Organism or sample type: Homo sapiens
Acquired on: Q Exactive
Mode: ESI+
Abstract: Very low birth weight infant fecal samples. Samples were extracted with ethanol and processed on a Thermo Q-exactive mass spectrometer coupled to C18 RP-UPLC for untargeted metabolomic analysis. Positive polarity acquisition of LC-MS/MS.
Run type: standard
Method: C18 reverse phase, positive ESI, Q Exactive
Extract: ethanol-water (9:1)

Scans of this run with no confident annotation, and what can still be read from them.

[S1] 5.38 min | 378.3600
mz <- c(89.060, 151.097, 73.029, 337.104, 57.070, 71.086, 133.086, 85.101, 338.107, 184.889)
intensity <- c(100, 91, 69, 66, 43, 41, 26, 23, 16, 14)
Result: Peaks explained: 151.097 C6H15O4+, 73.029 C3H5O2+. Tentatively 2-[2-(2-pentadecoxyethoxy)ethoxy]ethanol, CCCCCCCCCCCCCCCOCCOCCOCCO or a related isomer (C21H44O4, [M+NH4]+). Likely class: Organooxygen compounds.
Candidates for C21H44O4 [M+NH4]+, with the chance of each: 2-[2-(2-pentadecoxyethoxy)ethoxy]ethanol, CCCCCCCCCCCCCCCOCCOCCOCCO 0.68 | something else 0.32

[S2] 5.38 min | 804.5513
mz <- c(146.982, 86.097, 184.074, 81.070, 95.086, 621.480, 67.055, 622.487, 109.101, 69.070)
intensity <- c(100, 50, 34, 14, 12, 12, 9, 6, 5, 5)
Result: Peaks explained: 146.982 C2H5NaO4P+, 109.101 C8H13+, 95.086 C7H11+, 86.097 C5H12N+, 81.070 C6H9+, 67.055 C5H7+. Ion C44H80NNaO8P+, likely [M+Na]+ of C44H80NO8P; structure open. Likely class: Glycerophospholipids.

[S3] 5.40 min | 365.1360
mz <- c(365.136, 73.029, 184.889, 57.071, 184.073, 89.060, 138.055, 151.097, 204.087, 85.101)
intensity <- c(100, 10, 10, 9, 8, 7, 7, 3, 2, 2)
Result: Fragments with one fitting formula: 89.060 C4H9O2+, 85.101 C6H13+, 73.029 C3H5O2+, 57.071 C4H9+. Often a marker: 89.060 (polyethylene glycol unit); isomers are possible. No confident formula. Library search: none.

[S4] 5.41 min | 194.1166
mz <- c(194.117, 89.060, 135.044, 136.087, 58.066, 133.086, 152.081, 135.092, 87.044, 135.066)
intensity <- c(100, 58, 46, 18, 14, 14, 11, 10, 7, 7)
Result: Losses from the precursor: C3H9N to 135.044. Ion C11H16NO2+, likely [M+H]+ of C11H15NO2; structure open. A better scan would help confirm this.

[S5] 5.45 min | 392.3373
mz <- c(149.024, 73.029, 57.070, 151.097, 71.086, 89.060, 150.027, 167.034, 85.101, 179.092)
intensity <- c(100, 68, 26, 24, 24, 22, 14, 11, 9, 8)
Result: Assigned ions: 179.092 C7H15O5+, 151.097 C6H15O4+, 85.101 C6H13+, 73.029 C3H5O2+, 71.086 C5H11+, 57.070 C4H9+. Ion C21H46NO5+, likely [M+NH4]+ of C21H42O5; structure open.
Candidates for C21H42O5 [M+NH4]+, with the chance of each: CCCCCCCCCCCCCCOCCOCCOCCOC=O (in silico) 0.19 | something else 0.81

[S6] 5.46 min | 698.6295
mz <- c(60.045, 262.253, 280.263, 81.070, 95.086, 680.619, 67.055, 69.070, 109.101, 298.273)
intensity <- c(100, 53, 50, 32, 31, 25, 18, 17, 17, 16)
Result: Losses from the precursor: H2O to 680.619. Main product ions: 280.263 C18H34NO+, 262.253 C18H32N+, 81.070 C6H9+, 60.045 C2H6NO+. Tentatively the lipid Cer 42:1;O5 (C42H83NO6, [M+H]+).

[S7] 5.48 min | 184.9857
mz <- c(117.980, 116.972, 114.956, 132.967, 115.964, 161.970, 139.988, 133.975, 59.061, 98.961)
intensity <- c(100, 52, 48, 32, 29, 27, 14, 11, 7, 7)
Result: Likely inorganic or metal-containing ion.

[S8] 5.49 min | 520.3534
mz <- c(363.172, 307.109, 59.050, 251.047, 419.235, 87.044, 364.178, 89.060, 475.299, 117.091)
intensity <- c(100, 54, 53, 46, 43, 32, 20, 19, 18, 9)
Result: [M+NH4]+ of C30H47O4P; best candidate, uncertain: bis(2,4-ditert-butylphenyl) ethyl phosphate, CCOP(=O)(Oc1ccc(C(C)(C)C)cc1C(C)(C)C)Oc1ccc(C(C)(C)C)cc1C(C)(C)C.
Candidates for C30H47O4P [M+NH4]+, with the chance of each: bis(2,4-ditert-butylphenyl) ethyl phosphate, CCOP(=O)(Oc1ccc(C(C)(C)C)cc1C(C)(C)C)Oc1ccc(C(C)(C)C)cc1C(C)(C)C 0.53 | something else 0.47

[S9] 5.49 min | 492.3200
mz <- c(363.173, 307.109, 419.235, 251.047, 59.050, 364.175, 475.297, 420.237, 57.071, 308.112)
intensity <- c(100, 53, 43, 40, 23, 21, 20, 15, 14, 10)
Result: Assigned ions: 419.235 C24H36O4P+, 363.173 C20H28O4P+, 307.109 C16H20O4P+. [M+NH4]+ of C28H43O4P; best candidate, uncertain: bis(2,4-ditert-butylphenyl) hydrogen phosphate, CC(C)(C)c1ccc(OP(=O)(O)Oc2ccc(C(C)(C)C)cc2C(C)(C)C)c(C(C)(C)C)c1. Likely class: Organic phosphoric acids and derivatives.
Candidates for C28H43O4P [M+NH4]+, with the chance of each: bis(2,4-ditert-butylphenyl) hydrogen phosphate, CC(C)(C)c1ccc(OP(=O)(O)Oc2ccc(C(C)(C)C)cc2C(C)(C)C)c(C(C)(C)C)c1 0.63 | bis(2,6-ditert-butylphenyl) hydrogen phosphate, CC(C)(C)c1cccc(C(C)(C)C)c1OP(=O)(O)Oc1c(C(C)(C)C)cccc1C(C)(C)C 0.04 | bis(3,5-ditert-butylphenyl) hydrogen phosphate, CC(C)(C)c1cc(OP(=O)(O)Oc2cc(C(C)(C)C)cc(C(C)(C)C)c2)cc(C(C)(C)C)c1 0.03 | something else 0.30

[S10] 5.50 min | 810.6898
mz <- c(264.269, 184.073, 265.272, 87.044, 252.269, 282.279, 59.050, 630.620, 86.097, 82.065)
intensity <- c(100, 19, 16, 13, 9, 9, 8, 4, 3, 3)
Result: Fragments with one fitting formula: 87.044 C4H7O2+, 59.050 C3H7O+. No confident formula. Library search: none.

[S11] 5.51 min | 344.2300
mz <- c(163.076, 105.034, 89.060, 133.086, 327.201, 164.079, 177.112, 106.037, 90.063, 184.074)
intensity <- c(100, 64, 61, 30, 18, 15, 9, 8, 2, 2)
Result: Assigned ions: 163.076 C10H11O2+, 133.086 C6H13O3+, 105.034 C7H5O+, 89.060 C4H9O2+. [M+NH4]+ of C14H30O8, probably heptaethylene glycol, OCCOCCOCCOCCOCCOCCOCCO. Likely class: Organooxygen compounds.
Candidates for C14H30O8 [M+NH4]+, with the chance of each: heptaethylene glycol, OCCOCCOCCOCCOCCOCCOCCO 0.89 | something else 0.11

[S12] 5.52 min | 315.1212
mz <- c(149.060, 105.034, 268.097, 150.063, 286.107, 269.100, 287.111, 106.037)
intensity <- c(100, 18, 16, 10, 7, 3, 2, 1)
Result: Fragment formulas: 149.060 C9H9O2+, 105.034 C7H5O+. [M+H]+ of C18H18O5, probably Diethylene glycol dibenzoate, O=C(OCCOCCOC(=O)c1ccccc1)c1ccccc1.
Candidates for C18H18O5 [M+H]+, with the chance of each: Diethylene glycol dibenzoate, O=C(OCCOCCOC(=O)c1ccccc1)c1ccccc1 0.83 | something else 0.17

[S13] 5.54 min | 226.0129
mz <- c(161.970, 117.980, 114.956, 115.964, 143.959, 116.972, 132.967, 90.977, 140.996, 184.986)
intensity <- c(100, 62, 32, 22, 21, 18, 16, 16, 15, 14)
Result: Likely inorganic or metal-containing ion.

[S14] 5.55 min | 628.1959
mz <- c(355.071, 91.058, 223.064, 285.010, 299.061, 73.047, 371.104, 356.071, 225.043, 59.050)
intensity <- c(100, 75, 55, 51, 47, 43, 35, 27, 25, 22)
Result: Likely siloxane background ion.

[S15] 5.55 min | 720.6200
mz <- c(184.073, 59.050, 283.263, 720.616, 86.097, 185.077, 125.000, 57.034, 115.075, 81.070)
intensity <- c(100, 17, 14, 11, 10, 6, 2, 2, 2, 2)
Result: Fragments with one fitting formula: 86.097 C5H12N+, 59.050 C3H7O+. No confident formula. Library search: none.
